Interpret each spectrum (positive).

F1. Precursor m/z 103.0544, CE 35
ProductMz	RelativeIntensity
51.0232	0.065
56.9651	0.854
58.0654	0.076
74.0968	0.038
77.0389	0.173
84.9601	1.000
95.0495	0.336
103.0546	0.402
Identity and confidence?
The ion is C8H7+. Possibly formed in the source. Some main peaks are unassigned, so the spectrum may be mixed. RT = 3.1 min

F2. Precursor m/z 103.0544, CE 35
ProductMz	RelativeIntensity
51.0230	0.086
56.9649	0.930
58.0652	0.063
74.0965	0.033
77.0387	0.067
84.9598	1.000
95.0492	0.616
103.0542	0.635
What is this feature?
The ion is C8H7+. Possibly formed in the source. Some main peaks are unassigned, so the spectrum may be mixed. RT = 3.2 min

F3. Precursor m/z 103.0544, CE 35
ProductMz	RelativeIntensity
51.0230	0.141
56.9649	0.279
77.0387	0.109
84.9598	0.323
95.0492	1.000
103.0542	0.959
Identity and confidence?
The ion is C8H7+. Possibly formed in the source. Some main peaks are unassigned, so the spectrum may be mixed. RT = 3.1 min

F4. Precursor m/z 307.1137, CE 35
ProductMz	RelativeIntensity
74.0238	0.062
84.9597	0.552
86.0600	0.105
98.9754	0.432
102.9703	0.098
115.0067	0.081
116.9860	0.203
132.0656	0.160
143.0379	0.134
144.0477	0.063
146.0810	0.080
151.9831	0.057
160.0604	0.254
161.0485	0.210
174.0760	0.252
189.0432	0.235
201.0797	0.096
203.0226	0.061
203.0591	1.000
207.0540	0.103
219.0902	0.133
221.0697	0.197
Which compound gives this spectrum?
The ion is C11H19N2O8+. This scan alone may not settle the call. Some main peaks are unassigned, so the spectrum may be mixed. The spectrum may be mixed. RT = 3.0 min

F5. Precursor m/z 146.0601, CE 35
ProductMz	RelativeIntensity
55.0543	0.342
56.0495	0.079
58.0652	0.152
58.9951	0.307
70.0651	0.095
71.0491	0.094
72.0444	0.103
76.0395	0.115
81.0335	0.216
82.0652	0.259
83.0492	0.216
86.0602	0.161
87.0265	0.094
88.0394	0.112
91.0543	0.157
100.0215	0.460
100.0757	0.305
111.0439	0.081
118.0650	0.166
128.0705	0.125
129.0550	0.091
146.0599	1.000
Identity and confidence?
Ion formula probably C9H8NO+. Possibly formed in the source. RT = 3.0 min

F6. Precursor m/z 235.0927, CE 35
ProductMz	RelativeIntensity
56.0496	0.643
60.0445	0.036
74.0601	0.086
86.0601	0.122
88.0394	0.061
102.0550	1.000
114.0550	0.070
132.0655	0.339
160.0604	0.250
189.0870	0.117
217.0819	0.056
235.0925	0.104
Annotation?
[M+H]+ of C8H14N2O6, probably Ethylenediaminetriacetic acid, O=C(O)CNCCN(CC(=O)O)CC(=O)O. Likely class: Carboxylic acids and derivatives. Estimated probability 0.71. RT = 3.1 min.
Annotated peaks: m/z 56.0496 C3H6N+; m/z 74.0601 C3H8NO+; m/z 86.0601 C4H8NO+; m/z 88.0394 C3H6NO2+; m/z 102.0550 C4H8NO2+ (piece *CCNCC(=O)O); m/z 114.0550 C5H8NO2+; m/z 132.0655 C5H10NO3+; m/z 160.0604 C6H10NO4+ (piece *CCN(CC(=O)O)CC(=O)O); m/z 189.0870 C7H13N2O4+ (loss of CH2O2); m/z 217.0819 C8H13N2O5+ (loss of H2O); m/z 235.0925 precursor
Possible structures for C8H14N2O6 [M+H]+ (probability): Ethylenediaminetriacetic acid, O=C(O)CNCCN(CC(=O)O)CC(=O)O 71%; other 29%

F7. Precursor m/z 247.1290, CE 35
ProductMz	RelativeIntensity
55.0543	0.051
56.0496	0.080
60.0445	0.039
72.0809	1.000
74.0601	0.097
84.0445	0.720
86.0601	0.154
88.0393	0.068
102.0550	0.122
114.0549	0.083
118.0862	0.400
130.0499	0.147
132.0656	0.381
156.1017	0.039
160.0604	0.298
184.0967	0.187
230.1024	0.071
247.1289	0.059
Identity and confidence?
Tentatively gamma-glutamylvaline, CC(C)C(NC(=O)CCC(N)C(=O)O)C(=O)O (C10H18N2O5, [M+H]+). Likely class: Carboxylic acids and derivatives. Estimated probability 0.68. RT = 3.2 min.
Annotated peaks: m/z 55.0543 C4H7+; m/z 56.0496 C3H6N+; m/z 72.0809 C4H10N+; m/z 74.0601 C3H8NO+; m/z 84.0445 C4H6NO+; m/z 86.0601 C4H8NO+; m/z 88.0393 C3H6NO2+; m/z 102.0550 C4H8NO2+; m/z 114.0549 C5H8NO2+; m/z 118.0862 C5H12NO2+; m/z 130.0499 C5H8NO3+; m/z 132.0656 C5H10NO3+; m/z 160.0604 C6H10NO4+ (loss of C4H9NO); m/z 184.0967 C9H14NO3+ (loss of CH5NO2); m/z 230.1024 C10H16NO5+ (loss of NH3); m/z 247.1289 precursor
Possible structures for C10H18N2O5 [M+H]+ (probability): gamma-glutamylvaline, CC(C)C(NC(=O)CCC(N)C(=O)O)C(=O)O 68%; 2-amino-5-[[(1S)-1-carboxybutyl]amino]-5-oxopentanoic acid, CCCC(NC(=O)CCC(N)C(=O)O)C(=O)O 4%; other 28%

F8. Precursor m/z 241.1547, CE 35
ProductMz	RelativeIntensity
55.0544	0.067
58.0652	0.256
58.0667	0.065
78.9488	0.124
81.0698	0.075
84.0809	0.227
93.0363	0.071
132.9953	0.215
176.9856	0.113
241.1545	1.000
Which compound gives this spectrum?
Ion formula probably C12H21N2O3+. Estimated probability 0.86. RT = 3.0 min.
Annotated peaks: m/z 55.0544 C4H7+; m/z 58.0652 C3H8N+; m/z 81.0698 C6H9+; m/z 84.0809 C5H10N+; m/z 241.1545 precursor

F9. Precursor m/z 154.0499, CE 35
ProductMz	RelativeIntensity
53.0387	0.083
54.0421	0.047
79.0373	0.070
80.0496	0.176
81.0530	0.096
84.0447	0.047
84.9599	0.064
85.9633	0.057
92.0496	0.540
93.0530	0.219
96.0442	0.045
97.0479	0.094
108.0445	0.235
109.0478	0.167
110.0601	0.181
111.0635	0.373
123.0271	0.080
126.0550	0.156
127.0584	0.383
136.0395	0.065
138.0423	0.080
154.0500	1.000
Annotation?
Ion formula probably C7H8NO3+. This scan alone may not settle the call. The spectrum may be mixed. RT = 3.0 min

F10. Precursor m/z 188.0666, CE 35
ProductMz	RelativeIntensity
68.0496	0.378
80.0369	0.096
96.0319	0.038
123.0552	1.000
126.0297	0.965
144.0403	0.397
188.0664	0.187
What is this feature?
The ion is C6H10N3O4+. Likely class: Azoles. Estimated probability 1.00. RT = 3.0 min.
Annotated peaks: m/z 68.0496 C4H6N+; m/z 126.0297 C4H4N3O2+ (loss of C2H6O2); m/z 144.0403 C4H6N3O3+ (loss of C2H4O); m/z 188.0664 precursor

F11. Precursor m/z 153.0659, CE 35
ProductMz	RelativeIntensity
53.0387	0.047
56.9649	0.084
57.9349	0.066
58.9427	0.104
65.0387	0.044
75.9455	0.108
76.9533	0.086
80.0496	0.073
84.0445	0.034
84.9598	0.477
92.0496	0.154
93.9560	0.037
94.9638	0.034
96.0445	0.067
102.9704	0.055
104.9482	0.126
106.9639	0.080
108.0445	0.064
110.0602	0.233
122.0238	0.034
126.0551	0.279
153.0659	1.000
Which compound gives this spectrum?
The ion is C7H9N2O2+. This scan alone may not settle the call. RT = 3.0 min

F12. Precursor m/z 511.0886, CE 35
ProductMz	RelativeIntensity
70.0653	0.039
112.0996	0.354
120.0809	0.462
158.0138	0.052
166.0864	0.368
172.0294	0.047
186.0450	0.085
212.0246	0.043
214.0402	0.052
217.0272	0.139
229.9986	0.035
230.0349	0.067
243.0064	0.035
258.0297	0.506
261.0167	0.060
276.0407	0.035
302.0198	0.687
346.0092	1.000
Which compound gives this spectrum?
By mass alone: 166.0864 C9H12NO2+, 120.0809 C8H10N+. Often a marker: 120.0809 (phenylalanine immonium); isomers are possible. RT = 3.2 min

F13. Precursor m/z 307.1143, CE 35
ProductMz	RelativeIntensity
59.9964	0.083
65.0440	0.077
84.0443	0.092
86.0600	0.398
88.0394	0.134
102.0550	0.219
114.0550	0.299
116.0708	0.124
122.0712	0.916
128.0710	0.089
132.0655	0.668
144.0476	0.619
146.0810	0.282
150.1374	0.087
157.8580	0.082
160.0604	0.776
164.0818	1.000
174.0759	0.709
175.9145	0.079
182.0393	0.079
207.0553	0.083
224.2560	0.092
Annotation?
C11H19N2O8+; most likely C11H18N2O8 as [M+H]+. No structure assigned. This scan alone may not settle the call. Estimated probability 0.80. RT = 3.0 min.
Annotated peaks: m/z 84.0443 C4H6NO+; m/z 86.0600 C4H8NO+; m/z 88.0394 C3H6NO2+; m/z 102.0550 C4H8NO2+; m/z 114.0550 C5H8NO2+; m/z 116.0708 C5H10NO2+; m/z 128.0710 C6H10NO2+; m/z 132.0655 C5H10NO3+; m/z 146.0810 C6H12NO3+; m/z 160.0604 C6H10NO4+; m/z 174.0759 C7H12NO4+
Possible structures for C11H18N2O8 [M+H]+ (probability): CC(C(=O)O)N(CCN(CC(=O)O)CC(=O)O)CC(=O)O 10%; COC(=O)CN(CCN(CC(=O)O)CC(=O)O)CC(=O)O (in silico) 3%; other 87%

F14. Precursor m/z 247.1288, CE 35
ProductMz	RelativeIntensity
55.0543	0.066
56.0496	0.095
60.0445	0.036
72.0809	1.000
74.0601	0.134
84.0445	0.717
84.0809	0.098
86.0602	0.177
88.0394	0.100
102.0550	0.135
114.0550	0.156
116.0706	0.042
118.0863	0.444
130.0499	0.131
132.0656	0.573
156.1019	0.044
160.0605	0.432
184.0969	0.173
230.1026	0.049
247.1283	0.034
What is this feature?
Tentatively gamma-glutamylvaline, CC(C)C(NC(=O)CCC(N)C(=O)O)C(=O)O (C10H18N2O5, [M+H]+). Likely class: Carboxylic acids and derivatives. Estimated probability 0.66. The spectrum may be mixed. RT = 3.1 min.
Annotated peaks: m/z 55.0543 C4H7+; m/z 56.0496 C3H6N+; m/z 72.0809 C4H10N+; m/z 74.0601 C3H8NO+; m/z 84.0445 C4H6NO+; m/z 84.0809 C5H10N+; m/z 86.0602 C4H8NO+; m/z 88.0394 C3H6NO2+; m/z 102.0550 C4H8NO2+; m/z 114.0550 C5H8NO2+; m/z 116.0706 C5H10NO2+; m/z 118.0863 C5H12NO2+; m/z 130.0499 C5H8NO3+; m/z 132.0656 C5H10NO3+; m/z 156.1019 C8H14NO2+ (loss of C2H5NO3); m/z 160.0605 C6H10NO4+ (loss of C4H9NO); m/z 184.0969 C9H14NO3+ (loss of CH5NO2); m/z 230.1026 C10H16NO5+ (loss of NH3); m/z 247.1283 precursor
Possible structures for C10H18N2O5 [M+H]+ (probability): gamma-glutamylvaline, CC(C)C(NC(=O)CCC(N)C(=O)O)C(=O)O 66%; 2-amino-5-[[(1S)-1-carboxybutyl]amino]-5-oxopentanoic acid, CCCC(NC(=O)CCC(N)C(=O)O)C(=O)O 4%; other 30%

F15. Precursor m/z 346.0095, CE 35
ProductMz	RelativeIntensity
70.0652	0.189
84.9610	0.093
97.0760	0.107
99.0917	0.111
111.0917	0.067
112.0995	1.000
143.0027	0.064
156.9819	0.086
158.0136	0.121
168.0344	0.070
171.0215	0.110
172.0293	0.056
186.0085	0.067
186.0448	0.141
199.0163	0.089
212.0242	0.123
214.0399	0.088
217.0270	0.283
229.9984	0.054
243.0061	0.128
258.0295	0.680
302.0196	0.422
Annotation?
Reads as iron adduct ion (FeC10H14N2O8+). This scan alone may not settle the call. Estimated probability 0.81. RT = 3.2 min

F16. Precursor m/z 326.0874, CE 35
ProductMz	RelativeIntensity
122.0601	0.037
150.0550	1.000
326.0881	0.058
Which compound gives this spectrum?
C14H16NO8+; most likely C14H15NO8 as [M+H]+. No structure assigned. Likely class: Organooxygen compounds. This scan alone may not settle the call. Estimated probability 0.87. RT = 3.1 min.
Annotated peaks: m/z 150.0550 C8H8NO2+; m/z 326.0881 precursor

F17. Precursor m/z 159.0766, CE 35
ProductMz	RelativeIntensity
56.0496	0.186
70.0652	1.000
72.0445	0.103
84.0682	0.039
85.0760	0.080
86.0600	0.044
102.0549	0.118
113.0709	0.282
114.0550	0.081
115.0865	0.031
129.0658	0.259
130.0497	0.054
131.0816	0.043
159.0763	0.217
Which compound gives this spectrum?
The ion is C6H11N2O3+. This scan alone may not settle the call. Estimated probability 0.95. RT = 3.1 min.
Annotated peaks: m/z 56.0496 C3H6N+; m/z 70.0652 C4H8N+ (loss of C2H3NO3); m/z 72.0445 C3H6NO+ (loss of C3H5NO2); m/z 85.0760 C4H9N2+ (loss of C2H2O3); m/z 86.0600 C4H8NO+ (loss of C2H3NO2); m/z 102.0549 C4H8NO2+ (loss of C2H3NO); m/z 113.0709 C5H9N2O+ (loss of CH2O2); m/z 114.0550 C5H8NO2+ (loss of CH3NO); m/z 129.0658 C5H9N2O2+ (loss of CH2O); m/z 130.0497 C5H8NO3+ (loss of CH3N); m/z 131.0816 C5H11N2O2+ (loss of CO); m/z 159.0763 precursor

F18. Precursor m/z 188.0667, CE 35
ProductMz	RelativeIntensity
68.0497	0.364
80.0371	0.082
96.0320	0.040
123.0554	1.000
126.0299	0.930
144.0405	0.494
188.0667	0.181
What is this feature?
The ion is C6H10N3O4+. Likely class: Azoles. Estimated probability 1.00. RT = 3.1 min.
Annotated peaks: m/z 68.0497 C4H6N+; m/z 126.0299 C4H4N3O2+ (loss of C2H6O2); m/z 144.0405 C4H6N3O3+ (loss of C2H4O); m/z 188.0667 precursor

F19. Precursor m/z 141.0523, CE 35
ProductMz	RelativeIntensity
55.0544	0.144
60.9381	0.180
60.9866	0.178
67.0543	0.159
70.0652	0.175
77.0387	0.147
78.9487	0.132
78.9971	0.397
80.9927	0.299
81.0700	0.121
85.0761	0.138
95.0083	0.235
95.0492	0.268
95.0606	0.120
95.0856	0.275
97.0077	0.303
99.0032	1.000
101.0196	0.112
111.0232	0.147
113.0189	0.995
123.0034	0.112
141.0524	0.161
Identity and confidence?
By mass alone: 95.0606 C5H7N2+, 55.0544 C4H7+. RT = 3.0 min

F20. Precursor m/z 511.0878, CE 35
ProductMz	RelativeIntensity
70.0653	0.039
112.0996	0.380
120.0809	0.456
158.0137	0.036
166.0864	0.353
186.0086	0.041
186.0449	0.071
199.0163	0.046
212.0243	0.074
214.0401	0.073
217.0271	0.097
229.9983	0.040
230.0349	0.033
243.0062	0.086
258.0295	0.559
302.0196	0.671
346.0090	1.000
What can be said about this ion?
By mass alone: 166.0864 C9H12NO2+, 120.0809 C8H10N+. Often a marker: 120.0809 (phenylalanine immonium); isomers are possible. RT = 3.1 min

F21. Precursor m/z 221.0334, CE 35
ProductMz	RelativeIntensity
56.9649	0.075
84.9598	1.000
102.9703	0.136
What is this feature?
Reads as inorganic or metal-containing ion. Estimated probability 0.80. The spectrum may be mixed. RT = 3.1 min

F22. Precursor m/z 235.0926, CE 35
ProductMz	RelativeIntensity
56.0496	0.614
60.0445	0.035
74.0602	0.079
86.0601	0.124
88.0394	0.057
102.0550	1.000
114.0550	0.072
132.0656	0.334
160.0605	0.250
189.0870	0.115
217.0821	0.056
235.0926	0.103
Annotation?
[M+H]+ of C8H14N2O6, probably Ethylenediaminetriacetic acid, O=C(O)CNCCN(CC(=O)O)CC(=O)O. Likely class: Carboxylic acids and derivatives. Estimated probability 0.71. RT = 3.2 min.
Annotated peaks: m/z 56.0496 C3H6N+; m/z 74.0602 C3H8NO+; m/z 86.0601 C4H8NO+; m/z 88.0394 C3H6NO2+; m/z 102.0550 C4H8NO2+ (piece *CCNCC(=O)O); m/z 114.0550 C5H8NO2+; m/z 132.0656 C5H10NO3+; m/z 160.0605 C6H10NO4+ (piece *CCN(CC(=O)O)CC(=O)O); m/z 189.0870 C7H13N2O4+ (loss of CH2O2); m/z 217.0821 C8H13N2O5+ (loss of H2O); m/z 235.0926 precursor
Possible structures for C8H14N2O6 [M+H]+ (probability): Ethylenediaminetriacetic acid, O=C(O)CNCCN(CC(=O)O)CC(=O)O 71%; other 29%

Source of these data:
MS platform: Thermo Orbitrap ID-X tribrid
Run type: pooled QC
This injection: chromatography: Reversed phase; Thermo Accucore C18 (100 2.1mm, 2.6um); material: Blood (plasma)
Project: Metabolomics of COVID patients
